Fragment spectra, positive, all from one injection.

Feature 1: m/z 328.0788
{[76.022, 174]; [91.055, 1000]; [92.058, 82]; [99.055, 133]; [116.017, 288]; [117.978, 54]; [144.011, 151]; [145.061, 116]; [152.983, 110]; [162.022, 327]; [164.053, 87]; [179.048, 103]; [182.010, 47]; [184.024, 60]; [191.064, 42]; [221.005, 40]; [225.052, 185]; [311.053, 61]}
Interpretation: [M+H]+ of C13H17N3O3S2; probably NC(CSC(=S)NCc1ccccc1)C(=O)NCC(=O)O or a near isomer. Likely class: Carboxylic acids and derivatives. RT 218 s.
Candidates for C13H17N3O3S2 [M+H]+, with the chance of each: 0.77 NC(CSC(=S)NCc1ccccc1)C(=O)NCC(=O)O; 0.23 other
Peak formulas, by exact mass: 311.053 C13H15N2O3S2+ (NH3 lost); 225.052 C10H13N2S2+; 221.005 C6H9N2O3S2+; 191.064 C10H11N2S+; 184.024 C8H10NS2+; 182.010 C8H8NS2+; 179.048 C5H11N2O3S+; 164.053 C9H10NS+; 162.022 C5H8NO3S+; 152.983 C7H5S2+; 145.061 C5H9N2O3+; 144.011 C5H6NO2S+; 117.978 C3H4NS2+; 116.017 C4H6NOS+; 99.055 C4H7N2O+; 91.055 C7H7+; 76.022 C2H6NS+

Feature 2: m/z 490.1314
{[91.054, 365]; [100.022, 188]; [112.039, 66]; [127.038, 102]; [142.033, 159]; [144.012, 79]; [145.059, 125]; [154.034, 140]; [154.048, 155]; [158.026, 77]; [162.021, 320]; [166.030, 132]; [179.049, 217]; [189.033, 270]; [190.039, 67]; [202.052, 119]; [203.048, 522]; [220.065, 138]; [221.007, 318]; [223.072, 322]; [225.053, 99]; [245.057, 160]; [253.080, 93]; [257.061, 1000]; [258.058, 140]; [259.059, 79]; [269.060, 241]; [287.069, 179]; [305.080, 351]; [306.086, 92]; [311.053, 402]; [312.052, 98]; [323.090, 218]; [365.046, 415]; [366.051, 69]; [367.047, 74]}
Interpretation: By mass alone: 112.039 C5H6NO2+, 91.054 C7H7+. No confident formula. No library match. RT 218 s.

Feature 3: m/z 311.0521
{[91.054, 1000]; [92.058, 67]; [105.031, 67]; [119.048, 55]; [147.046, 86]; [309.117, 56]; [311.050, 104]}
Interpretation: Ion formula probably C15H12NaO6+. This ion alone may not settle the call. RT 218 s.
Peak formulas, by exact mass: 311.050 precursor; 119.048 C8H7O+; 105.031 C5H6NaO+; 91.054 C7H7+

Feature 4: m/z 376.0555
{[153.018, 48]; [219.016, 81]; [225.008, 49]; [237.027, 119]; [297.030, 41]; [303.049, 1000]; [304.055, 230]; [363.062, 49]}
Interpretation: No confident formula. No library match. RT 220 s.

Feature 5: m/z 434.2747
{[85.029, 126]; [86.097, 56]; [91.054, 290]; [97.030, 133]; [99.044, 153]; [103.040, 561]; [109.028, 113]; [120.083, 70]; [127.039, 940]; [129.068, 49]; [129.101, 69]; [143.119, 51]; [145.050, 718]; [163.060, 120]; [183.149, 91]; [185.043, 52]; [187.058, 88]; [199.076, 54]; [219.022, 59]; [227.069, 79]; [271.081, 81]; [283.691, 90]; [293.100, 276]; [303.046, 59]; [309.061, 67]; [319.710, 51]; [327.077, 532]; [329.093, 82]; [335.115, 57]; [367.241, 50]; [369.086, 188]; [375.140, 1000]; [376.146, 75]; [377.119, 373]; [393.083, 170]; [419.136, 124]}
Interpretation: Ion formula probably C21H40NO8+. RT 228 s.
Peak formulas, by exact mass: 199.076 C13H11O2+; 163.060 C6H11O5+; 145.050 C6H9O4+; 127.039 C6H7O3+; 109.028 C6H5O2+; 103.040 C4H7O3+; 99.044 C5H7O2+; 91.054 C7H7+; 86.097 C5H12N+; 85.029 C4H5O2+

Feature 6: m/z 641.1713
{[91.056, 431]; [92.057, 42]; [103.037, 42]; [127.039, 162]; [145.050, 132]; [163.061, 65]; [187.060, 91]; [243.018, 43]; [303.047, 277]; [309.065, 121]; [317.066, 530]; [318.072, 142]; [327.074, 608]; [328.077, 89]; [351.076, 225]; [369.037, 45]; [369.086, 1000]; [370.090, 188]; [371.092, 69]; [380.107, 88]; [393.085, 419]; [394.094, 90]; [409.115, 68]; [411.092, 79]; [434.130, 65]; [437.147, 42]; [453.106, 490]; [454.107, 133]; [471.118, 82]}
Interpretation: Composition C28H33O17+; not identified further. A better scan would help confirm this. RT 229 s.

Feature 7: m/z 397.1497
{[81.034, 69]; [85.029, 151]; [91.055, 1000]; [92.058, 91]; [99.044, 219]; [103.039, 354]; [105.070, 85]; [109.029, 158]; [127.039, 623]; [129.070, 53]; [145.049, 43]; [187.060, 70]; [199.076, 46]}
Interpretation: Composition C19H25O9+; not identified further. RT 229 s.
Candidates, with the chance of each: 0.30 CC(O)(CC(=O)O)CC(=O)OCC1OC(OCc2ccccc2)C(O)C(O)C1O as [M+H-H2O]+; 0.12 CC(=O)OCC1OC(OCc2ccccc2)C(O)C(OC(C)=O)C1OC(C)=O as [M+H]+; 0.58 other
Peak formulas, by exact mass: 199.076 C13H11O2+; 187.060 C8H11O5+; 129.070 C10H9+; 127.039 C6H7O3+; 109.029 C6H5O2+; 105.070 C8H9+; 103.039 C4H7O3+; 99.044 C5H7O2+; 91.055 C7H7+; 85.029 C4H5O2+; 81.034 C5H5O+

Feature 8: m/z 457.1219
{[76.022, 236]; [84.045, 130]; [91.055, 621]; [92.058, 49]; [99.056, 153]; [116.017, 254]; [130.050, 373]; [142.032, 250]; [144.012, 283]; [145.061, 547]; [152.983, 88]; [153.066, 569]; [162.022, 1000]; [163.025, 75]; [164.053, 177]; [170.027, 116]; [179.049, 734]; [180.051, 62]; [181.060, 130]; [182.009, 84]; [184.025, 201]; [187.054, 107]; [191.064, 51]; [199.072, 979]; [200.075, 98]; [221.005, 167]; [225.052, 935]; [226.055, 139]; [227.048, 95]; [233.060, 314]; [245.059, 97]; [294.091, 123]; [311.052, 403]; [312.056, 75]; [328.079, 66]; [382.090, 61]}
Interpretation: [M+H]+ of C18H24N4O6S2; probably NC(CCC(=O)NC(CSC(=S)NCc1ccccc1)C(=O)NCC(=O)O)C(=O)O or a near isomer. Likely class: Carboxylic acids and derivatives. RT 232 s.
Candidates for C18H24N4O6S2 [M+H]+, with the chance of each: 0.73 NC(CCC(=O)NC(CSC(=S)NCc1ccccc1)C(=O)NCC(=O)O)C(=O)O; 0.27 other
Peak formulas, by exact mass: 382.090 C16H20N3O4S2+ (C2H5NO2 lost); 328.079 C13H18N3O3S2+; 311.052 C13H15N2O3S2+; 294.091 C13H16N3O3S+; 199.072 C8H11N2O4+; 191.064 C10H11N2S+; 170.027 C7H8NO2S+; 164.053 C9H10NS+; 162.022 C5H8NO3S+; 153.066 C7H9N2O2+; 145.061 C5H9N2O3+; 144.012 C5H6NO2S+; 142.032 C6H8NOS+; 130.050 C5H8NO3+; 116.017 C4H6NOS+; 99.056 C4H7N2O+; 91.055 C7H7+; 84.045 C4H6NO+; 76.022 C2H6NS+

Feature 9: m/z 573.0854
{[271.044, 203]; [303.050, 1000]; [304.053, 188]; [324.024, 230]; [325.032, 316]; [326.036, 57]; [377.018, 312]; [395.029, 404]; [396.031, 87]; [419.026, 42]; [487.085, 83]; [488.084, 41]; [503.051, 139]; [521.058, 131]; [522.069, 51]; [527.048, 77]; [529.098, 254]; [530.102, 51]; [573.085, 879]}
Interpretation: [M+Na]+ of C24H22O15; probably Quercetin 3-O-malonylglucoside, O=C(O)CC(=O)OCC1OC(Oc2c(-c3ccc(O)c(O)c3)oc3cc(O)cc(O)c3c2=O)C(O)C(O)C1O or a near isomer. RT 237 s.
Peak formulas, by exact mass: 573.085 precursor; 521.058 C22H17O15+ (C2H5Na lost); 487.085 C21H20NaO12+ (C3H2O3 lost); 419.026 C18H11O12+; 325.032 C15H10NaO7+; 324.024 C15H9NaO7+•; 303.050 C15H11O7+; 271.044 C9H12NaO8+

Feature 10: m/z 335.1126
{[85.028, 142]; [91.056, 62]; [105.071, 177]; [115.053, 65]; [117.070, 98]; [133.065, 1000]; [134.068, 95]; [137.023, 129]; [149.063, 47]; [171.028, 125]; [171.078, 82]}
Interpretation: By mass alone: 117.070 C9H9+, 85.028 C4H5O2+. No confident formula. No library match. RT 238 s.

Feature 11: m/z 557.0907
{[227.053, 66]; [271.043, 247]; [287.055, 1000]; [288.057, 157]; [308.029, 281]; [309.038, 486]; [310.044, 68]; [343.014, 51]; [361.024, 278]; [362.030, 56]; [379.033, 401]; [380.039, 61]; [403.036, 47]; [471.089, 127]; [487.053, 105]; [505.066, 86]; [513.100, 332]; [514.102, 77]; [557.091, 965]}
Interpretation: [M+Na]+ of C24H22O14; a weak lead is UNII-Y21Y84KXUM, O=C(O)CC(=O)OCC1OC(Oc2c(-c3ccc(O)cc3)oc3cc(O)cc(O)c3c2=O)C(O)C(O)C1O or something close to it. Likely class: Flavonoids. RT 251 s.
Candidates for C24H22O14 [M+Na]+, with the chance of each: 0.15 UNII-Y21Y84KXUM, O=C(O)CC(=O)OCC1OC(Oc2c(-c3ccc(O)cc3)oc3cc(O)cc(O)c3c2=O)C(O)C(O)C1O; 0.05 Luteolin 7-O-(6''-malonylglucoside), O=C(O)CC(=O)OCC1OC(Oc2cc(O)c3c(=O)cc(-c4ccc(O)c(O)c4)oc3c2)C(O)C(O)C1O; 0.04 O=C(O)CC(=O)OC1C(CO)OC(Oc2c(-c3ccc(O)cc3)oc3cc(O)cc(O)c3c2=O)C(O)C1O; 0.03 O=C(O)CC(=O)OCC1OC(Oc2cc3c(O)cc(=O)cc-3oc2-c2ccc(O)c(O)c2)C(O)C(O)C1O; 0.73 other
Peak formulas, by exact mass: 557.091 precursor; 513.100 C23H22NaO12+ (CO2 lost); 487.053 C22H15O13+ (C2H7NaO lost); 471.089 C21H20NaO11+ (C3H2O3 lost); 309.038 C15H10NaO6+; 308.029 C15H9NaO6+•; 287.055 C15H11O6+; 271.043 C9H12NaO8+; 227.053 C8H12NaO6+

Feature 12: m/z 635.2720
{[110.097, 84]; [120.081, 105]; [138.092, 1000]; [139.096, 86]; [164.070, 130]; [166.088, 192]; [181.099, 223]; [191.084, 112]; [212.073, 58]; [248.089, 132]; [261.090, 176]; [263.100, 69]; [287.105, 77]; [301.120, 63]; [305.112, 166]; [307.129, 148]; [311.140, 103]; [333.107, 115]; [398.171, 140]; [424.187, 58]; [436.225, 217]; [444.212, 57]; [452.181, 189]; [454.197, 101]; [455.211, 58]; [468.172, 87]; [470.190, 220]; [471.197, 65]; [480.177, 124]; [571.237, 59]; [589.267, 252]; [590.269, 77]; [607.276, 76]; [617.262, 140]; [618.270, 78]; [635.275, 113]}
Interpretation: C33H39N4O9+; most likely C33H38N4O9 as [M+H]+. No structure assigned. Likely class: Tetrapyrroles and derivatives. RT 256 s.
Peak formulas, by exact mass: 635.275 precursor; 617.262 C33H37N4O8+ (H2O lost); 607.276 C32H39N4O8+ (CO lost); 589.267 C32H37N4O7+ (CH2O2 lost); 480.177 C25H26N3O7+; 455.211 C32H27N2O+; 454.197 C24H28N3O6+; 452.181 C24H26N3O6+; 444.212 C23H30N3O6+; 424.187 C23H26N3O5+; 398.171 C21H24N3O5+; 333.107 C13H19NO9+•; 311.140 C18H19N2O3+; 307.129 C15H19N2O5+; 305.112 C12H19NO8+•; 263.100 C8H15N4O6+; 261.090 C16H11N3O+•; 164.070 C9H10NO2+; 138.092 C8H12NO+; 120.081 C8H10N+; 110.097 C7H12N+

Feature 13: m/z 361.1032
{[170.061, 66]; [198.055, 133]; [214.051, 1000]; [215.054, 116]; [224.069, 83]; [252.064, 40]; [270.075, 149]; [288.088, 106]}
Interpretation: Ion formula probably C17H17N2O7+. RT 257 s.
Peak formulas, by exact mass: 288.088 C15H14NO5+ (C2H3NO2 lost); 270.075 C15H12NO4+ (C2H5NO3 lost); 214.051 C12H8NO3+; 198.055 C12H8NO2+; 170.061 C11H8NO+

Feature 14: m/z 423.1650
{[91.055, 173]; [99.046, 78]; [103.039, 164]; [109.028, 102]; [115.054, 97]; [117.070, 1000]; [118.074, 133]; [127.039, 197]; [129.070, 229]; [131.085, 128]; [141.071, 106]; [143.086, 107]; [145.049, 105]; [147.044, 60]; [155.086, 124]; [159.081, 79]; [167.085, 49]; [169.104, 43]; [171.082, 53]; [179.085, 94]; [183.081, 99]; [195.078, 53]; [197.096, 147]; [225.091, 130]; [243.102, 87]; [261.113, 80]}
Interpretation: C21H27O9+; most likely C21H26O9 as [M+H]+. No structure assigned. RT 260 s.
Peak formulas, by exact mass: 261.113 C15H17O4+; 243.102 C15H15O3+; 225.091 C15H13O2+; 197.096 C14H13O+; 183.081 C13H11O+; 167.085 C13H11+; 159.081 C11H11O+; 155.086 C12H11+; 147.044 C9H7O2+; 145.049 C6H9O4+; 143.086 C11H11+; 141.071 C11H9+; 131.085 C10H11+; 129.070 C10H9+; 127.039 C6H7O3+; 117.070 C9H9+; 115.054 C9H7+; 109.028 C6H5O2+; 103.039 C4H7O3+; 91.055 C7H7+

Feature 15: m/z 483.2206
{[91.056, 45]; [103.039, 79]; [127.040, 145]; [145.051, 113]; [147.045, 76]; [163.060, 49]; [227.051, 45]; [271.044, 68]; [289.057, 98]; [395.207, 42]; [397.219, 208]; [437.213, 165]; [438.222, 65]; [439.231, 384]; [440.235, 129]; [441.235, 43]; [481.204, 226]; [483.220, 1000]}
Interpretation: Ion formula probably C22H36NaO10+. A better scan would help confirm this. RT 265 s.
Peak formulas, by exact mass: 483.220 precursor; 439.231 C21H36NaO8+ (CO2 lost); 438.222 C21H35NaO8+•; 397.219 C19H34NaO7+ (C3H2O3 lost); 395.207 C21H31O7+ (CH5NaO3 lost); 289.057 C11H13O9+; 163.060 C6H11O5+; 127.040 C6H7O3+; 103.039 C4H7O3+

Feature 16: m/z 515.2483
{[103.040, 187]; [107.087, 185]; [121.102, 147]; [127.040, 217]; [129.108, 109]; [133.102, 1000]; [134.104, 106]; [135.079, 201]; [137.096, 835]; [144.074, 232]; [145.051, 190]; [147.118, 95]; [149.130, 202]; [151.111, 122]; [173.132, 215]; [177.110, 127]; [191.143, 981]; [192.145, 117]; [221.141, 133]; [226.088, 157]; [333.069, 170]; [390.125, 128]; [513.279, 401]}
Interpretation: C25H39O11+; most likely C25H38O11 as [M+H]+. No structure assigned. A better scan would help confirm this. RT 265 s.
Candidates for C25H38O11 [M+H]+, with the chance of each: 0.07 CC1=CC(=O)CC(C)(C)C1C=CC(C)OC1OC(CO)C(O)C(OC(=O)CC(C)(O)CC(=O)O)C1O (in silico); 0.06 CC1=CC(=O)CC(C)(C)C1C=CC(C)OC1OC(COC(=O)CC(C)(O)CC(=O)O)C(O)C(O)C1O (in silico); 0.87 other
Peak formulas, by exact mass: 191.143 C13H19O+; 173.132 C13H17+; 151.111 C10H15O+; 147.118 C11H15+; 145.051 C6H9O4+; 137.096 C9H13O+; 133.102 C10H13+; 127.040 C6H7O3+; 121.102 C9H13+; 107.087 C8H11+

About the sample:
Source given for the study: food metagenome
MS platform: maXis
Study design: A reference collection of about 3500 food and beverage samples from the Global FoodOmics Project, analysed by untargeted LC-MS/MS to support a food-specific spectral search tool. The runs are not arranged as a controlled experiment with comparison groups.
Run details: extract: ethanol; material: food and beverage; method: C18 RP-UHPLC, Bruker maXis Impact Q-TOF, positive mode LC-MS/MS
Dataset: Global Foodomics dataset 3500
Tags: food
